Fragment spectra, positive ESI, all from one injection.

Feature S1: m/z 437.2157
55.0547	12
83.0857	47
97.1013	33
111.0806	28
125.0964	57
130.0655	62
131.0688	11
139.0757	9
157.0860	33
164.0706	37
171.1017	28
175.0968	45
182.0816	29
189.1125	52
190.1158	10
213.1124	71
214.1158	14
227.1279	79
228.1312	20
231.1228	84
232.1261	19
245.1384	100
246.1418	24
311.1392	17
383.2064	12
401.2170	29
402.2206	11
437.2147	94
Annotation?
Best ion formula, uncertain: C22H30N4NaO4+. Retention time: 228 s.
Peaks:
  m/z 55.0547 C4H7+
  m/z 83.0857 C6H11+
  m/z 97.1013 C7H13+
  m/z 111.0806 C7H11O+
  m/z 125.0964 C8H13O+
  m/z 130.0655 C9H8N+
  m/z 139.0757 C8H11O2+
  m/z 157.0860 C8H13O3+
  m/z 164.0706 C9H10NO2+
  m/z 171.1017 C9H15O3+
  m/z 175.0968 C8H15O4+
  m/z 182.0816 C9H12NO3+
  m/z 189.1125 C9H17O4+
  m/z 213.1124 C11H17O4+
  m/z 231.1228 C10H16N4NaO+
  m/z 245.1384 C11H18N4NaO+
  m/z 311.1392 C18H19N2O3+
  m/z 383.2064 C19H28N4NaO3+ loss of C3H2O
  m/z 437.2147 C22H30N4NaO4+ precursor

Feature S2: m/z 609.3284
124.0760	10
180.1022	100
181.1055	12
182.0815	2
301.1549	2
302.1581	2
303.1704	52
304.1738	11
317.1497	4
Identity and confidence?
Best ion formula, uncertain: C33H45N4O7+. Retention time: 220 s.
Peaks:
  m/z 124.0760 C7H10NO+
  m/z 180.1022 C10H14NO2+
  m/z 303.1704 C17H23N2O3+

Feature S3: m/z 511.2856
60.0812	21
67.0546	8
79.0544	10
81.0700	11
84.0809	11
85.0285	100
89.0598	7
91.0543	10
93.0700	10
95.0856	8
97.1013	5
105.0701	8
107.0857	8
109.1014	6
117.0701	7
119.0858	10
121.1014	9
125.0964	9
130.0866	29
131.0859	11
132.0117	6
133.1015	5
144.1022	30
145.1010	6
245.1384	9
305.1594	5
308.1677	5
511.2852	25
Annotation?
Fragments with one fitting formula: 145.1010 C11H13+, 144.1022 C7H14NO2+, 133.1015 C10H13+, 131.0859 C10H11+, 130.0866 C6H12NO2+, 125.0964 C8H13O+, 121.1014 C9H13+, 119.0858 C9H11+, 117.0701 C9H9+, 109.1014 C8H13+, 107.0857 C8H11+, 105.0701 C8H9+, 97.1013 C7H13+, 95.0856 C7H11+, 93.0700 C7H9+, 91.0543 C7H7+, 89.0598 C4H9O2+, 85.0285 C4H5O2+, 84.0809 C5H10N+, 81.0700 C6H9+, 79.0544 C6H7+, 67.0546 C5H7+, 60.0812 C3H10N+. Tentative formulas, best first: C22H43N2O11+ 0.36. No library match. Retention time: 217 s.

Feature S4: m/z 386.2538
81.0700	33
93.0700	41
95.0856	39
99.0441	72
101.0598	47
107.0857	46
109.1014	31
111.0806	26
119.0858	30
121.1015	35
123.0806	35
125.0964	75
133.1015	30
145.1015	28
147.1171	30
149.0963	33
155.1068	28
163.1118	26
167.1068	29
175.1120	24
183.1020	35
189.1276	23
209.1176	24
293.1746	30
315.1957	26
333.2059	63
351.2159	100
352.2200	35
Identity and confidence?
Best ion formula, uncertain: C20H36NO6+. Retention time: 229 s.
Peaks:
  m/z 81.0700 C6H9+
  m/z 93.0700 C7H9+
  m/z 95.0856 C7H11+
  m/z 99.0441 C5H7O2+
  m/z 101.0598 C5H9O2+
  m/z 107.0857 C8H11+
  m/z 109.1014 C8H13+
  m/z 111.0806 C7H11O+
  m/z 119.0858 C9H11+
  m/z 121.1015 C9H13+
  m/z 123.0806 C8H11O+
  m/z 125.0964 C8H13O+
  m/z 133.1015 C10H13+
  m/z 145.1015 C11H13+
  m/z 147.1171 C11H15+
  m/z 149.0963 C10H13O+
  m/z 155.1068 C9H15O2+
  m/z 163.1118 C11H15O+
  m/z 167.1068 C10H15O2+
  m/z 175.1120 C12H15O+
  m/z 183.1020 C10H15O3+
  m/z 189.1276 C13H17O+
  m/z 209.1176 C12H17O3+
  m/z 293.1746 C17H25O4+ loss of C3H11NO2
  m/z 315.1957 C20H27O3+ loss of H9NO3
  m/z 333.2059 C20H29O4+ loss of 2 H2O + NH3
  m/z 351.2159 C20H31O5+ loss of H2O + NH3

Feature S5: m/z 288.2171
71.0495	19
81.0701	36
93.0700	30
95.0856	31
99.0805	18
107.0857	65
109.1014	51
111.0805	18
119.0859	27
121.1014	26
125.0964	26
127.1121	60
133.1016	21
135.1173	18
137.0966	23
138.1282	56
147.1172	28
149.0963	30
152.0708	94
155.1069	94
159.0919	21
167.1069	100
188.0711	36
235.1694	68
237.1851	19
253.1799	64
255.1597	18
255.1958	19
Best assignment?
Ion formula C15H30NO4+; adduct and structure open. Retention time: 218 s.
Peaks:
  m/z 71.0495 C4H7O+
  m/z 81.0701 C6H9+
  m/z 93.0700 C7H9+
  m/z 95.0856 C7H11+
  m/z 99.0805 C6H11O+
  m/z 107.0857 C8H11+
  m/z 109.1014 C8H13+
  m/z 111.0805 C7H11O+
  m/z 119.0859 C9H11+
  m/z 121.1014 C9H13+
  m/z 125.0964 C8H13O+
  m/z 127.1121 C8H15O+
  m/z 133.1016 C10H13+
  m/z 135.1173 C10H15+
  m/z 137.0966 C9H13O+
  m/z 147.1172 C11H15+
  m/z 149.0963 C10H13O+
  m/z 152.0708 C8H10NO2+
  m/z 155.1069 C9H15O2+
  m/z 235.1694 C15H23O2+ loss of 2 H2O + NH3
  m/z 253.1799 C15H25O3+ loss of H2O + NH3

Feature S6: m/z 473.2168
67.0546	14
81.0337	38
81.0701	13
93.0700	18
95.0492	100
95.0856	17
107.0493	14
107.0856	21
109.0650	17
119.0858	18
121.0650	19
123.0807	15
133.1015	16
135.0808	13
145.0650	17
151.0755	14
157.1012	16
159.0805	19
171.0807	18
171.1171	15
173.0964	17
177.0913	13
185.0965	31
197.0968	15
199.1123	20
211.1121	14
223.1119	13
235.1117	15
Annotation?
Ion C26H33O8+, likely [M+H]+ of C26H32O8; structure open. Retention time: 226 s.
Structure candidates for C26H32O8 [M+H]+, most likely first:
  0.26 deoxylimonoic acid, CC1=C2CC(=O)OC(c3ccoc3)C2(C)CCC1C12COC(=O)CC1OC(C)(C)C2CC(=O)O
  0.06 C=C1C2CCC3(C)C(c4ccoc4)OC(=O)CC13OC1CC(=O)OC(C)(C)C(C(=O)OC)C12C
  0.04 CC1(C)OC2CC(=O)OCC23C1CC(=O)C1(C)C3CCC2(C)C(c3ccoc3)OC(=O)CC21O
  0.04 C=C1C2CCC3(C)C(c4ccoc4)OC(=O)CC13OC1CC(=O)C(C)(C)C(C(O)C(=O)O)C12C
  0.60 none of these
Peaks:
  m/z 67.0546 C5H7+
  m/z 81.0337 C5H5O+
  m/z 81.0701 C6H9+
  m/z 93.0700 C7H9+
  m/z 95.0492 C6H7O+
  m/z 95.0856 C7H11+
  m/z 107.0493 C7H7O+
  m/z 107.0856 C8H11+
  m/z 109.0650 C7H9O+
  m/z 119.0858 C9H11+
  m/z 121.0650 C8H9O+
  m/z 123.0807 C8H11O+
  m/z 133.1015 C10H13+
  m/z 135.0808 C9H11O+
  m/z 145.0650 C10H9O+
  m/z 151.0755 C9H11O2+
  m/z 157.1012 C12H13+
  m/z 159.0805 C11H11O+
  m/z 171.0807 C12H11O+
  m/z 171.1171 C13H15+
  m/z 173.0964 C12H13O+
  m/z 177.0913 C11H13O2+
  m/z 185.0965 C13H13O+
  m/z 197.0968 C14H13O+
  m/z 199.1123 C14H15O+
  m/z 211.1121 C15H15O+
  m/z 223.1119 C16H15O+
  m/z 235.1117 C17H15O+

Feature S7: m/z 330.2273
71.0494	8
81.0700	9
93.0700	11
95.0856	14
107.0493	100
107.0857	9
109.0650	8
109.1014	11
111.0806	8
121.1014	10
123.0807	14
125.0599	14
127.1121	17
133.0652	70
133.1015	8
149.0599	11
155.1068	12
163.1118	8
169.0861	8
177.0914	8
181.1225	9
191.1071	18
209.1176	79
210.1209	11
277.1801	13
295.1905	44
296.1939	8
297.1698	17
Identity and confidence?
Ion C17H32NO5+, likely [M+NH4]+ of C17H28O5; structure open. This scan alone may not settle the call. Retention time: 213 s.
Peaks:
  m/z 71.0494 C4H7O+
  m/z 81.0700 C6H9+
  m/z 93.0700 C7H9+
  m/z 95.0856 C7H11+
  m/z 107.0493 C7H7O+
  m/z 107.0857 C8H11+
  m/z 109.0650 C7H9O+
  m/z 109.1014 C8H13+
  m/z 111.0806 C7H11O+
  m/z 121.1014 C9H13+
  m/z 123.0807 C8H11O+
  m/z 125.0599 C7H9O2+
  m/z 127.1121 C8H15O+
  m/z 133.0652 C9H9O+
  m/z 133.1015 C10H13+
  m/z 149.0599 C9H9O2+
  m/z 155.1068 C9H15O2+
  m/z 163.1118 C11H15O+
  m/z 169.0861 C9H13O3+
  m/z 177.0914 C11H13O2+
  m/z 181.1225 C11H17O2+
  m/z 277.1801 C17H25O3+ loss of 2 H2O + NH3
  m/z 295.1905 C17H27O4+ loss of H2O + NH3

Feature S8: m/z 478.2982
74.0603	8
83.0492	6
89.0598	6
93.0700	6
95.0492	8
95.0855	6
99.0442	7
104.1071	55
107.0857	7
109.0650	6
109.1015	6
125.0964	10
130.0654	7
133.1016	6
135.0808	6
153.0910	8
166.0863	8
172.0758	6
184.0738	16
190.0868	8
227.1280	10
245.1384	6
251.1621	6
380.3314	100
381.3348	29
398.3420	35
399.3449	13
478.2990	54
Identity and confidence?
Best ion formula, uncertain: C27H44NO4S+. This scan alone may not settle the call. Retention time: 222 s.
Peaks:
  m/z 74.0603 C3H8NO+
  m/z 83.0492 C5H7O+
  m/z 93.0700 C7H9+
  m/z 95.0492 C6H7O+
  m/z 95.0855 C7H11+
  m/z 99.0442 C5H7O2+
  m/z 104.1071 C5H14NO+
  m/z 107.0857 C8H11+
  m/z 109.0650 C7H9O+
  m/z 109.1015 C8H13+
  m/z 125.0964 C8H13O+
  m/z 130.0654 C9H8N+
  m/z 133.1016 C10H13+
  m/z 135.0808 C9H11O+
  m/z 153.0910 C9H13O2+
  m/z 166.0863 C9H12NO2+
  m/z 172.0758 C11H10NO+
  m/z 184.0738 C9H12O4+•
  m/z 190.0868 C11H12NO2+
  m/z 227.1280 C12H19O4+
  m/z 380.3314 C27H42N+ loss of H2O4S
  m/z 398.3420 C27H44NO+ loss of SO3
  m/z 478.2990 C27H44NO4S+ precursor

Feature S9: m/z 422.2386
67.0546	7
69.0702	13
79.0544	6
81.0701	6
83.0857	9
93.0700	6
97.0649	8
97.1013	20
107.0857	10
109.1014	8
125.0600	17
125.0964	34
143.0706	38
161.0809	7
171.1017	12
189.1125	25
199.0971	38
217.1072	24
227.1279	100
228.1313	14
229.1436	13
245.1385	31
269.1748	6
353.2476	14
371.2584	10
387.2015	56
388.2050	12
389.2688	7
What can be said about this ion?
Best ion formula, uncertain: C19H36NO9+. Retention time: 221 s.
Peaks:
  m/z 67.0546 C5H7+
  m/z 69.0702 C5H9+
  m/z 79.0544 C6H7+
  m/z 81.0701 C6H9+
  m/z 83.0857 C6H11+
  m/z 93.0700 C7H9+
  m/z 97.0649 C6H9O+
  m/z 97.1013 C7H13+
  m/z 107.0857 C8H11+
  m/z 109.1014 C8H13+
  m/z 125.0600 C7H9O2+
  m/z 125.0964 C8H13O+
  m/z 143.0706 C7H11O3+
  m/z 161.0809 C7H13O4+
  m/z 171.1017 C9H15O3+
  m/z 189.1125 C9H17O4+
  m/z 199.0971 C10H15O4+
  m/z 217.1072 C10H17O5+
  m/z 227.1279 C12H19O4+
  m/z 229.1436 C12H21O4+
  m/z 245.1385 C12H21O5+
  m/z 269.1748 C15H25O4+
  m/z 387.2015 C19H31O8+ loss of H2O + NH3

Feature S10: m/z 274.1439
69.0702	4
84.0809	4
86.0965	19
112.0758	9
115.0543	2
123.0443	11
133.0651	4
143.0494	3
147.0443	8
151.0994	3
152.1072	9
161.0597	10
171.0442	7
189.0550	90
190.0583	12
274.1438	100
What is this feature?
Tentatively O=C(C=CC=Cc1ccc(O)c(O)c1)N1CCCCC1 (C16H19NO3, [M+H]+). Likely class: Piperidines. Retention time: 219 s.
Structure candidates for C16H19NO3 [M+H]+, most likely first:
  0.66 O=C(C=CC=Cc1ccc(O)c(O)c1)N1CCCCC1
  0.34 none of these
Peaks:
  m/z 69.0702 C5H9+
  m/z 84.0809 C5H10N+
  m/z 86.0965 C5H12N+
  m/z 112.0758 C6H10NO+
  m/z 123.0443 C7H7O2+
  m/z 133.0651 C9H9O+
  m/z 147.0443 C9H7O2+
  m/z 152.1072 C9H14NO+
  m/z 161.0597 C10H9O2+
  m/z 171.0442 C11H7O2+
  m/z 189.0550 C11H9O3+ loss of C5H11N
  m/z 274.1438 C16H20NO3+ precursor

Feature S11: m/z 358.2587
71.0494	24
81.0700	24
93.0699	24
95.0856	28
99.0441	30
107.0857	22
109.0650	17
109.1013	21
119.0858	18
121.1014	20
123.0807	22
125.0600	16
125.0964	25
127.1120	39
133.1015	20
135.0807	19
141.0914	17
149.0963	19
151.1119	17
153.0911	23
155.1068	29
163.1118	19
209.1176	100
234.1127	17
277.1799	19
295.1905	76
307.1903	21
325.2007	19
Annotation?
Best ion formula, uncertain: C19H36NO5+. Retention time: 216 s.
Peaks:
  m/z 71.0494 C4H7O+
  m/z 81.0700 C6H9+
  m/z 93.0699 C7H9+
  m/z 95.0856 C7H11+
  m/z 99.0441 C5H7O2+
  m/z 107.0857 C8H11+
  m/z 109.0650 C7H9O+
  m/z 109.1013 C8H13+
  m/z 119.0858 C9H11+
  m/z 121.1014 C9H13+
  m/z 123.0807 C8H11O+
  m/z 125.0600 C7H9O2+
  m/z 125.0964 C8H13O+
  m/z 127.1120 C8H15O+
  m/z 133.1015 C10H13+
  m/z 135.0807 C9H11O+
  m/z 141.0914 C8H13O2+
  m/z 149.0963 C10H13O+
  m/z 151.1119 C10H15O+
  m/z 153.0911 C9H13O2+
  m/z 155.1068 C9H15O2+
  m/z 163.1118 C11H15O+
  m/z 277.1799 C17H25O3+ loss of C2H11NO2
  m/z 295.1905 C17H27O4+ loss of C2H9NO

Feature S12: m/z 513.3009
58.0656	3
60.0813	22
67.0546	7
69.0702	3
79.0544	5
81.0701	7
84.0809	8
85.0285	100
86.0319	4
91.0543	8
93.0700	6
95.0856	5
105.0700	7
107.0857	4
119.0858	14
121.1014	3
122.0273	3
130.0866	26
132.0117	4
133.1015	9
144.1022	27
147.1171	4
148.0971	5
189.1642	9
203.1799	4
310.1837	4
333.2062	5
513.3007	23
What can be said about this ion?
Fragments with one fitting formula: 144.1022 C7H14NO2+, 133.1015 C10H13+, 130.0866 C6H12NO2+, 119.0858 C9H11+, 105.0700 C8H9+, 95.0856 C7H11+, 93.0700 C7H9+, 91.0543 C7H7+, 85.0285 C4H5O2+, 84.0809 C5H10N+, 81.0701 C6H9+, 67.0546 C5H7+, 60.0813 C3H10N+. Tentative formulas, best first: C22H45N2O11+ 0.14. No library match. Retention time: 228 s.

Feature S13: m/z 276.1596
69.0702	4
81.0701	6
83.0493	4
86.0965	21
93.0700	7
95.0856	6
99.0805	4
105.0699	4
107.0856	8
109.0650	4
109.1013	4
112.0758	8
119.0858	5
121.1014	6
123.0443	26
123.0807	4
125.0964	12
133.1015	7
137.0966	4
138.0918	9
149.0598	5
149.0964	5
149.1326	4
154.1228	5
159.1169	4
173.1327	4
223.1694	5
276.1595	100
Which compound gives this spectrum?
Ion C16H22NO3+, likely [M+H]+ of C16H21NO3; structure open. This scan alone may not settle the call. Retention time: 215 s.
Structure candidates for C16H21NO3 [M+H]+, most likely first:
  0.13 O=C(C=CCCc1ccc(O)c(O)c1)N1CCCCC1 (in silico)
  0.87 none of these
Peaks:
  m/z 69.0702 C5H9+
  m/z 81.0701 C6H9+
  m/z 83.0493 C5H7O+
  m/z 86.0965 C5H12N+
  m/z 93.0700 C7H9+
  m/z 95.0856 C7H11+
  m/z 99.0805 C6H11O+
  m/z 105.0699 C8H9+
  m/z 107.0856 C8H11+
  m/z 109.0650 C7H9O+
  m/z 109.1013 C8H13+
  m/z 112.0758 C6H10NO+
  m/z 119.0858 C9H11+
  m/z 121.1014 C9H13+
  m/z 123.0443 C7H7O2+
  m/z 123.0807 C8H11O+
  m/z 125.0964 C8H13O+
  m/z 133.1015 C10H13+
  m/z 137.0966 C9H13O+
  m/z 138.0918 C8H12NO+
  m/z 149.0598 C9H9O2+
  m/z 149.0964 C10H13O+
  m/z 149.1326 C11H17+
  m/z 154.1228 C9H16NO+
  m/z 159.1169 C12H15+
  m/z 173.1327 C13H17+
  m/z 276.1595 C16H22NO3+ precursor

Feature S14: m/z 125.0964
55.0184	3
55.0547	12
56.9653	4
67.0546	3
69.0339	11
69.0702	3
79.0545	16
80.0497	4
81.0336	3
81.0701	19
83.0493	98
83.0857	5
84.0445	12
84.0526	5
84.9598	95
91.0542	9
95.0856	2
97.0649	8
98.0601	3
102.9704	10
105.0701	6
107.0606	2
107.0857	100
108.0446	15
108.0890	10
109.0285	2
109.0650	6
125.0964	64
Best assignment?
Ion C8H13O+, likely [M+H]+ of C8H12O; structure open. Retention time: 222 s.
Structure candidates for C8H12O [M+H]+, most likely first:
  0.09 3,6-dimethylcyclohex-3-en-1-one, CC1=CCC(C)C(=O)C1
  0.09 6-Methyl-3,5-heptadien-2-one, CC(=O)C=CC=C(C)C
  0.05 4,6-dimethylcyclohex-3-en-1-one, CC1=CCC(=O)C(C)C1
  0.03 3,5,5-trimethyl-2-cyclopenten-1-one, CC1=CC(=O)C(C)(C)C1
  0.74 none of these
Peaks:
  m/z 55.0547 C4H7+ loss of C4H6O
  m/z 69.0339 C4H5O+ loss of C4H8
  m/z 79.0545 C6H7+ loss of C2H6O
  m/z 81.0701 C6H9+ loss of C2H4O
  m/z 83.0493 C5H7O+ loss of C3H6
  m/z 83.0857 C6H11+ loss of C2H2O
  m/z 91.0542 C7H7+ loss of CH6O
  m/z 97.0649 C6H9O+ loss of C2H4
  m/z 107.0857 C8H11+ loss of H2O
  m/z 109.0650 C7H9O+ loss of CH4
  m/z 125.0964 C8H13O+ precursor

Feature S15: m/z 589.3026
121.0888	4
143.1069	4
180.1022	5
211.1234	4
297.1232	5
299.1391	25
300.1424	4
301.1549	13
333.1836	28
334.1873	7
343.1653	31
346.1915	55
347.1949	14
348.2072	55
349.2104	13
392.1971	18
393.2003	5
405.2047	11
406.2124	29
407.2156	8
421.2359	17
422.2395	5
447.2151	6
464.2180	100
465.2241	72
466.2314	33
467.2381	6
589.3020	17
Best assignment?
Ion C33H41N4O6+, likely [M+H]+ of C33H40N4O6; structure open. Likely class: Tetrapyrroles and derivatives. Retention time: 224 s.
Structure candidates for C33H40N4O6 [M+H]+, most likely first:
  0.13 CC=C1C(=CC2=NC(=Cc3[nH]c(CC4NC(=O)C(CC)=C4C)c(C)c3CCC(=O)O)C(CCC(=O)O)=C2C)NC(=O)C1C (in silico)
  0.87 none of these
Peaks:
  m/z 180.1022 C10H14NO2+
  m/z 211.1234 C14H15N2+
  m/z 297.1232 C17H17N2O3+
  m/z 299.1391 C17H19N2O3+
  m/z 301.1549 C17H21N2O3+
  m/z 333.1836 C21H23N3O+•
  m/z 343.1653 C19H23N2O4+
  m/z 346.1915 C22H24N3O+
  m/z 348.2072 C22H26N3O+
  m/z 392.1971 C23H26N3O3+
  m/z 405.2047 C24H27N3O3+•
  m/z 406.2124 C24H28N3O3+
  m/z 421.2359 C25H31N3O3+•
  m/z 464.2180 C26H30N3O5+
  m/z 589.3020 C33H41N4O6+ precursor

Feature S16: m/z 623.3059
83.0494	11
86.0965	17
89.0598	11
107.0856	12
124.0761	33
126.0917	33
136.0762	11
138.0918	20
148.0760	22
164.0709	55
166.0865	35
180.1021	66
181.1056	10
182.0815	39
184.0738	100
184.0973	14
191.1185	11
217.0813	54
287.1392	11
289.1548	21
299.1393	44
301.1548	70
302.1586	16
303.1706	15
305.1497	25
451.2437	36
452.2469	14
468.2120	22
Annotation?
Fragments with one fitting formula: 166.0865 C9H12NO2+, 138.0918 C8H12NO+, 136.0762 C8H10NO+, 126.0917 C7H12NO+, 124.0761 C7H10NO+, 107.0856 C8H11+, 89.0598 C4H9O2+, 86.0965 C5H12N+, 83.0494 C5H7O+. No confident formula. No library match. Retention time: 218 s.

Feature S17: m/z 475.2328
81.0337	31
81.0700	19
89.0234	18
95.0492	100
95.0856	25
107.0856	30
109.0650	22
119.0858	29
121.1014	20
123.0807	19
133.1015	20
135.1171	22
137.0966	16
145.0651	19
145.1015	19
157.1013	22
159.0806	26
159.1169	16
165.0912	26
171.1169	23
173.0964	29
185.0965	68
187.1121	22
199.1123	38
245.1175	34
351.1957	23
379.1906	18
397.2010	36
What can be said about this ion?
Ion C26H35O8+, likely [M+H]+ of C26H34O8; structure open. Retention time: 223 s.
Peaks:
  m/z 81.0337 C5H5O+
  m/z 81.0700 C6H9+
  m/z 89.0234 C3H5O3+
  m/z 95.0492 C6H7O+
  m/z 95.0856 C7H11+
  m/z 107.0856 C8H11+
  m/z 109.0650 C7H9O+
  m/z 119.0858 C9H11+
  m/z 121.1014 C9H13+
  m/z 123.0807 C8H11O+
  m/z 133.1015 C10H13+
  m/z 135.1171 C10H15+
  m/z 137.0966 C9H13O+
  m/z 145.0651 C10H9O+
  m/z 145.1015 C11H13+
  m/z 157.1013 C12H13+
  m/z 159.0806 C11H11O+
  m/z 159.1169 C12H15+
  m/z 165.0912 C10H13O2+
  m/z 171.1169 C13H15+
  m/z 173.0964 C12H13O+
  m/z 185.0965 C13H13O+
  m/z 187.1121 C13H15O+
  m/z 199.1123 C14H15O+
  m/z 245.1175 C15H17O3+
  m/z 351.1957 C23H27O3+
  m/z 379.1906 C24H27O4+ loss of C2H8O4
  m/z 397.2010 C24H29O5+ loss of C2H6O3

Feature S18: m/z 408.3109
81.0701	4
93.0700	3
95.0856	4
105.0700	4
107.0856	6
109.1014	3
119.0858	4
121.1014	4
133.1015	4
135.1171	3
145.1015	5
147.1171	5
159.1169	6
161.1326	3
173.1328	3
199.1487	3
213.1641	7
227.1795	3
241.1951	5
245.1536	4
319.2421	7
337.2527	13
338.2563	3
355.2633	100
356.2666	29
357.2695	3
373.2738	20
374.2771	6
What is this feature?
Tentatively 7alpha-hydroxy-3-oxo-5beta-cholan-24-oate, CC(CCC(=O)O)C1CCC2C3C(O)CC4CC(=O)CCC4(C)C3CCC12C or a related isomer (C24H38O4, [M+NH4]+). Likely class: Steroids and steroid derivatives. Retention time: 226 s.
Structure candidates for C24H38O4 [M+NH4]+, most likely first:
  0.30 Apocholic acid, CC(CCC(=O)O)C1CCC2=C3CCC4CC(O)CCC4(C)C3CC(O)C21C
  0.12 7alpha-hydroxy-3-oxo-5beta-cholan-24-oate, CC(CCC(=O)O)C1CCC2C3C(O)CC4CC(=O)CCC4(C)C3CCC12C
  0.58 none of these
Peaks:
  m/z 81.0701 C6H9+
  m/z 95.0856 C7H11+
  m/z 107.0856 C8H11+
  m/z 145.1015 C11H13+
  m/z 147.1171 C11H15+
  m/z 159.1169 C12H15+
  m/z 213.1641 C16H21+
  m/z 319.2421 C24H31+ loss of H11NO4
  m/z 337.2527 C24H33O+ loss of H9NO3
  m/z 355.2633 C24H35O2+ loss of 2 H2O + NH3
  m/z 373.2738 C24H37O3+ loss of H2O + NH3

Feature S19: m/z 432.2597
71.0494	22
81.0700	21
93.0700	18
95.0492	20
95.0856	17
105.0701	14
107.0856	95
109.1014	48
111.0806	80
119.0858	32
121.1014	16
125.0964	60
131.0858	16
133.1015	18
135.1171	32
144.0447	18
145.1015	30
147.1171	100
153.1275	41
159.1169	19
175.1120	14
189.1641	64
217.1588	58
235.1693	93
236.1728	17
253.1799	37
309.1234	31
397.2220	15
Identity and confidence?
Ion C21H38NO8+, likely [M+NH4]+ of C21H34O8; structure open. This scan alone may not settle the call. Retention time: 227 s.
Peaks:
  m/z 71.0494 C4H7O+
  m/z 81.0700 C6H9+
  m/z 93.0700 C7H9+
  m/z 95.0492 C6H7O+
  m/z 95.0856 C7H11+
  m/z 105.0701 C8H9+
  m/z 107.0856 C8H11+
  m/z 109.1014 C8H13+
  m/z 111.0806 C7H11O+
  m/z 119.0858 C9H11+
  m/z 121.1014 C9H13+
  m/z 125.0964 C8H13O+
  m/z 131.0858 C10H11+
  m/z 133.1015 C10H13+
  m/z 135.1171 C10H15+
  m/z 145.1015 C11H13+
  m/z 147.1171 C11H15+
  m/z 153.1275 C10H17O+
  m/z 159.1169 C12H15+
  m/z 175.1120 C12H15O+
  m/z 189.1641 C14H21+
  m/z 217.1588 C15H21O+
  m/z 235.1693 C15H23O2+
  m/z 253.1799 C15H25O3+
  m/z 397.2220 C21H33O7+ loss of H2O + NH3

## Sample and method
Source: Homo sapiens
Mass spectrometer: Q Exactive
Study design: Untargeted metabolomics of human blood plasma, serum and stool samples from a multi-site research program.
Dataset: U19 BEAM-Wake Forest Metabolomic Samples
Tags: Serum, Plasma, Fecal
